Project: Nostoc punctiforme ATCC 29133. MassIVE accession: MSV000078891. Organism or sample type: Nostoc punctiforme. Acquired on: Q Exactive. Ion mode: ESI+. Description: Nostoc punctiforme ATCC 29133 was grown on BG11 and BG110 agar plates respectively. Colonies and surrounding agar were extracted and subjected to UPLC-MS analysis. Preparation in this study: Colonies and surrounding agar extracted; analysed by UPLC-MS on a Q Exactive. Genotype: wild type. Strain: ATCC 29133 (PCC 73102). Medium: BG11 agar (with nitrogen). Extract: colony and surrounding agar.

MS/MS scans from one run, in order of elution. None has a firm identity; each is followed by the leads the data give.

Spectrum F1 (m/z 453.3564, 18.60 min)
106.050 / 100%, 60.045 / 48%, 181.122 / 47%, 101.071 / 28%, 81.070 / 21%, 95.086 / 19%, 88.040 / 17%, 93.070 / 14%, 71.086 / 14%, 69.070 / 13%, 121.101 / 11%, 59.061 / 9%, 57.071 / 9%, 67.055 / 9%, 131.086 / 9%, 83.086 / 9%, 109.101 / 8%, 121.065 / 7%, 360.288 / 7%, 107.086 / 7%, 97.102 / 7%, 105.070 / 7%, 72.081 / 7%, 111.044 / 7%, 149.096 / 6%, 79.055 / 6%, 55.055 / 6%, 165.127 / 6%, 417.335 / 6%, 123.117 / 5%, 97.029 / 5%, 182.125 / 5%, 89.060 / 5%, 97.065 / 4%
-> Fragments with one fitting formula: 106.050 C3H8NO3+, 101.071 C4H9N2O+, 95.086 C7H11+, 81.070 C6H9+, 60.045 C2H6NO+.

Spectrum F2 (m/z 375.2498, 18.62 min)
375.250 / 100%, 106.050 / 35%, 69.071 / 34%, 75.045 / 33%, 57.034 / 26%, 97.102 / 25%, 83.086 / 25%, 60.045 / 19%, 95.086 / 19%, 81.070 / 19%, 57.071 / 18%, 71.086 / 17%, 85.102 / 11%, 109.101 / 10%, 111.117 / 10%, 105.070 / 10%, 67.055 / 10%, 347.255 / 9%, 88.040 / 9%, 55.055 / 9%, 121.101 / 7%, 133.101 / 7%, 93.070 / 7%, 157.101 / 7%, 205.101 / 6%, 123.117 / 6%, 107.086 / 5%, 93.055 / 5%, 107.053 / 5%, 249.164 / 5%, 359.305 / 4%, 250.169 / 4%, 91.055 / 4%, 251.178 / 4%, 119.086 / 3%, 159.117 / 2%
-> Fragments with one fitting formula: 106.050 C3H8NO3+, 97.102 C7H13+, 83.086 C6H11+, 75.045 C3H7O2+, 69.071 C5H9+.

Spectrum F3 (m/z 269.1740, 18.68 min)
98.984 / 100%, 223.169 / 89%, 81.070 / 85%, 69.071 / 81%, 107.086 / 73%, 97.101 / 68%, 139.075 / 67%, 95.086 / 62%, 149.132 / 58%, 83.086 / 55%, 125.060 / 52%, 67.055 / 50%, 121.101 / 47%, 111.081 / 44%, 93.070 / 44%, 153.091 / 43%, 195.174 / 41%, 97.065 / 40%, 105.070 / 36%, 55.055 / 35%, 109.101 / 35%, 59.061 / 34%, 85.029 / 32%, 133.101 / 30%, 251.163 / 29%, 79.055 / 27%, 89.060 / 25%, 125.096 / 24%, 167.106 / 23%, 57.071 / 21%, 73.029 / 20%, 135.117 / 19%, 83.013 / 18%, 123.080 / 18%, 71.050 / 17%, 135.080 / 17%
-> Fragments with one fitting formula: 107.086 C8H11+, 97.101 C7H13+, 95.086 C7H11+, 81.070 C6H9+, 69.071 C5H9+.

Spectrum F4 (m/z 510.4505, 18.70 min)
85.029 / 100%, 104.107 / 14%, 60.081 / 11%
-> Fragments with one fitting formula: 104.107 C5H14NO+, 85.029 C4H5O2+. Often a marker: 85.029 (the acylcarnitine marker); isomers are possible.

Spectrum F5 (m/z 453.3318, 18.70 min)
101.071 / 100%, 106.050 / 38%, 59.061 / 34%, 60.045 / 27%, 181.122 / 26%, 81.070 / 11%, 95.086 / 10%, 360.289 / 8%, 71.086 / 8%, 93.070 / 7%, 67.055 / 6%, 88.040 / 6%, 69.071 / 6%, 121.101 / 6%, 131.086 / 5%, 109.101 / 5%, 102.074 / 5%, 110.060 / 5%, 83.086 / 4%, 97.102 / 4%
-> Fragments with one fitting formula: 106.050 C3H8NO3+, 101.071 C4H9N2O+, 95.086 C7H11+, 81.070 C6H9+, 71.086 C5H11+.

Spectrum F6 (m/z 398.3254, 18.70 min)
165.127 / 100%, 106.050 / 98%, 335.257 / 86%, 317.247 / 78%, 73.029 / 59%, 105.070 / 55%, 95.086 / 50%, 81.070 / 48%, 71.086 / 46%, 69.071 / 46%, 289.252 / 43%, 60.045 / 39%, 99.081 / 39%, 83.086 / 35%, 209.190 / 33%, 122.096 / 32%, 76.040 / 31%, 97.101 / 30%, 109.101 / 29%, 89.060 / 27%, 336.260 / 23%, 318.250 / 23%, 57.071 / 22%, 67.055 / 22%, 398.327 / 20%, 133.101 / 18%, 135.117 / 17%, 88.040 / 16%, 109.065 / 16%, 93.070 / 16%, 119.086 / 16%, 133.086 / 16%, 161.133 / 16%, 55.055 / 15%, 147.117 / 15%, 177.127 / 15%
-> Fragments with one fitting formula: 106.050 C3H8NO3+, 105.070 C8H9+, 95.086 C7H11+, 81.070 C6H9+, 73.029 C3H5O2+.

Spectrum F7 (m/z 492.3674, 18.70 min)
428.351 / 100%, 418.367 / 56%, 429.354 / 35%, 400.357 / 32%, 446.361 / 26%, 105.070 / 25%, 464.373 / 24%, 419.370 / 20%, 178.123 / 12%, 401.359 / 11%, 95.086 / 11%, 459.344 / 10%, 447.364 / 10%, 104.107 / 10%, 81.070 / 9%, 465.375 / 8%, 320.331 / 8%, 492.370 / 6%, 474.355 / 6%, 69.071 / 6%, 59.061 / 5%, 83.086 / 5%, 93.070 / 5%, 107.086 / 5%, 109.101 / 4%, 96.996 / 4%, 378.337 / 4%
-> Fragments with one fitting formula: 105.070 C8H9+, 104.107 C5H14NO+, 95.086 C7H11+, 81.070 C6H9+.

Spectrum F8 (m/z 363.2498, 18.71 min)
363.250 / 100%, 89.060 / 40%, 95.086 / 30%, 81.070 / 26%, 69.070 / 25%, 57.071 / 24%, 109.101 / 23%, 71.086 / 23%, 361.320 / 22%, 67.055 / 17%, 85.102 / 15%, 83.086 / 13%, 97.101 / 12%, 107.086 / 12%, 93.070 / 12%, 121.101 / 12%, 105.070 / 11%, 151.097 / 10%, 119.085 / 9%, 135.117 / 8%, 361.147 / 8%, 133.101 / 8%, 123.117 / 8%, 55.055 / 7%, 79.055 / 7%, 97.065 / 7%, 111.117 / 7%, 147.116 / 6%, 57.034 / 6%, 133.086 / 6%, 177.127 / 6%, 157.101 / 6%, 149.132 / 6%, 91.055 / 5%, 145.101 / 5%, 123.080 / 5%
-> Fragments with one fitting formula: 109.101 C8H13+, 95.086 C7H11+, 89.060 C4H9O2+, 81.070 C6H9+, 69.070 C5H9+. Often a marker: 89.060 (polyethylene glycol unit); isomers are possible.

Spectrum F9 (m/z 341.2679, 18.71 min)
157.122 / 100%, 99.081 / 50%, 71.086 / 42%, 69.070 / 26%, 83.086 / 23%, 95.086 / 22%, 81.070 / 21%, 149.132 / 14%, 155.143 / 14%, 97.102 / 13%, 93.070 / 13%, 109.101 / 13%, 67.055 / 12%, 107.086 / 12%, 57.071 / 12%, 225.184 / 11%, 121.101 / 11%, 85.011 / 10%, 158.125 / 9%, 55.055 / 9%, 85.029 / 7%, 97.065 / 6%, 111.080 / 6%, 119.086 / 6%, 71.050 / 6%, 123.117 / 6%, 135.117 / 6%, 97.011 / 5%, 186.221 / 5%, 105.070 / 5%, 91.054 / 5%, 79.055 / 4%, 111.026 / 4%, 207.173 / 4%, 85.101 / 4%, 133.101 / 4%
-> Fragments with one fitting formula: 99.081 C6H11O+, 95.086 C7H11+, 83.086 C6H11+, 71.086 C5H11+, 69.070 C5H9+.

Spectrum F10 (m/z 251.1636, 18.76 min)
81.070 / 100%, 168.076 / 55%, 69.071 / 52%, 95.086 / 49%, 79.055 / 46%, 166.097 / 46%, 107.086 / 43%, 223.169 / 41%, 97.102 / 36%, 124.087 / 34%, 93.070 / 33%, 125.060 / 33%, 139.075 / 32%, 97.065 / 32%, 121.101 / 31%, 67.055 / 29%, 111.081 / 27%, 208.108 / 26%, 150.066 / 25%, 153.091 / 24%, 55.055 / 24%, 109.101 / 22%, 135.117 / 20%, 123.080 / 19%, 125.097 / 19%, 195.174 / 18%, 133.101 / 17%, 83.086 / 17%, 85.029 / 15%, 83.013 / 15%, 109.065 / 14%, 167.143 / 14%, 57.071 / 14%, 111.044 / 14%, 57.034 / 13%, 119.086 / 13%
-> Fragments with one fitting formula: 107.086 C8H11+, 95.086 C7H11+, 81.070 C6H9+, 79.055 C6H7+, 69.071 C5H9+.

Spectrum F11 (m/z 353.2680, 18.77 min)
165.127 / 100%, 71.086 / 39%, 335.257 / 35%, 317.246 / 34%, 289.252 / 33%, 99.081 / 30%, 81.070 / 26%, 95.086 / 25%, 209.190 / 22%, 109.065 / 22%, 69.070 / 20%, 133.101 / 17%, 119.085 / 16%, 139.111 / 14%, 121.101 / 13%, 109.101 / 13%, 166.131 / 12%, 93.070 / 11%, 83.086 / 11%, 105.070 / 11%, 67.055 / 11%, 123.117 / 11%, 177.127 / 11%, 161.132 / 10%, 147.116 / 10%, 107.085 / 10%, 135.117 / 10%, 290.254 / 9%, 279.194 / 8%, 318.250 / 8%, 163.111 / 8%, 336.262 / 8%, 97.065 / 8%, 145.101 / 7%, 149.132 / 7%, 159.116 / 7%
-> Fragments with one fitting formula: 109.065 C7H9O+, 99.081 C6H11O+, 95.086 C7H11+, 81.070 C6H9+, 71.086 C5H11+.

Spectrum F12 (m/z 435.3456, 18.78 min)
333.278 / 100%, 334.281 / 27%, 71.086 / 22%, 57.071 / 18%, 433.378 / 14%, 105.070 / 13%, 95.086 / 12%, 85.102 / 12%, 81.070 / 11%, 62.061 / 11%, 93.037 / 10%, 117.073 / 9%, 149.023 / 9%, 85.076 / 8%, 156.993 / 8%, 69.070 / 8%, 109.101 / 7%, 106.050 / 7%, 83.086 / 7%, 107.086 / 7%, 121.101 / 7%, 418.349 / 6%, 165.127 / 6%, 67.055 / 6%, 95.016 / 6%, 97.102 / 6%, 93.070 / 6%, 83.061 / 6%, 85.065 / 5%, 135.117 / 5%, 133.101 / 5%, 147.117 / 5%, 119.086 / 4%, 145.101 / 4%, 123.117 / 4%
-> Fragments with one fitting formula: 105.070 C8H9+, 95.086 C7H11+, 85.102 C6H13+, 81.070 C6H9+, 71.086 C5H11+.

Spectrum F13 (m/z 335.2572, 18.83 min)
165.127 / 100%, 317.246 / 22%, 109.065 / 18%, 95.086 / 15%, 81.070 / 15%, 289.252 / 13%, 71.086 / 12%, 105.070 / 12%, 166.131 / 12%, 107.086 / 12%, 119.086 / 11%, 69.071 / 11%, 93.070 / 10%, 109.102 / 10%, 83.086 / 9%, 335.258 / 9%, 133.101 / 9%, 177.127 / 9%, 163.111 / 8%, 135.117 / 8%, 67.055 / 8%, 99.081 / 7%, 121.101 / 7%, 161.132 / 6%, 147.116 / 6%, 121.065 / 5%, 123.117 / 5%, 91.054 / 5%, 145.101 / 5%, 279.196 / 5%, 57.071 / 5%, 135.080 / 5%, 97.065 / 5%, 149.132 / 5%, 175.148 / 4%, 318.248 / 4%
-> Fragments with one fitting formula: 109.065 C7H9O+, 105.070 C8H9+, 95.086 C7H11+, 81.070 C6H9+, 71.086 C5H11+.

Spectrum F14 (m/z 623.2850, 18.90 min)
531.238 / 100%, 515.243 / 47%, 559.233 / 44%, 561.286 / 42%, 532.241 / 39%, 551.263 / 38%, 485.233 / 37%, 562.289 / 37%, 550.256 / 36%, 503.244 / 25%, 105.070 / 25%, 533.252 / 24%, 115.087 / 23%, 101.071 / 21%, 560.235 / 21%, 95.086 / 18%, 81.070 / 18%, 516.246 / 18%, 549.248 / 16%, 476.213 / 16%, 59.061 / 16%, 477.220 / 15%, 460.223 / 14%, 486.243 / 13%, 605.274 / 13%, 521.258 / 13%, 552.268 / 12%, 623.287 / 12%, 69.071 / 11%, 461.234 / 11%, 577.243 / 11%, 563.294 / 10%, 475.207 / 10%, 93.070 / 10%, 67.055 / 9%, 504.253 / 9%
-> Fragments with one fitting formula: 115.087 C5H11N2O+, 105.070 C8H9+, 101.071 C4H9N2O+, 95.086 C7H11+, 81.070 C6H9+.

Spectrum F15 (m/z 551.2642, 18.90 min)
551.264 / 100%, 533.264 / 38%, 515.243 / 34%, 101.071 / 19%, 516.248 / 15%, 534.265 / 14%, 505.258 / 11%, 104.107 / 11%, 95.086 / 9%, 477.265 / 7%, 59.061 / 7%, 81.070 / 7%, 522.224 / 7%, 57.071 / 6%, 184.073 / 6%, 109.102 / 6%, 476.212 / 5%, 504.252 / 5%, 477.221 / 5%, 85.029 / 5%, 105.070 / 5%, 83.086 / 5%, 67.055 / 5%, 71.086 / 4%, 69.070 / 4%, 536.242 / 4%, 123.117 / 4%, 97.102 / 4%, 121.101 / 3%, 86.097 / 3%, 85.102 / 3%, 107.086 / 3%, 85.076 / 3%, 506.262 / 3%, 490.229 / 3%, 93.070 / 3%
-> Fragments with one fitting formula: 109.102 C8H13+, 104.107 C5H14NO+, 101.071 C4H9N2O+, 95.086 C7H11+, 81.070 C6H9+. Often a marker: 104.107 (choline); isomers are possible.

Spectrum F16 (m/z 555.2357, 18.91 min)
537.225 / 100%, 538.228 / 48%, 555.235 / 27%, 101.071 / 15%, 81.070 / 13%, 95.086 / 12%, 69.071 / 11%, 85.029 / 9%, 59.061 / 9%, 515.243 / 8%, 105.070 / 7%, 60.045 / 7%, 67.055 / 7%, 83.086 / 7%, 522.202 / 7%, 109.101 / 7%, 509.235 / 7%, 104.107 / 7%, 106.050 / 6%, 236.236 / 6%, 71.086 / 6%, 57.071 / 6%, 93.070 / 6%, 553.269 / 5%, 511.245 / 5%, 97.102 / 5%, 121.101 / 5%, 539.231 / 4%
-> Fragments with one fitting formula: 101.071 C4H9N2O+, 95.086 C7H11+, 85.029 C4H5O2+, 81.070 C6H9+, 69.071 C5H9+.
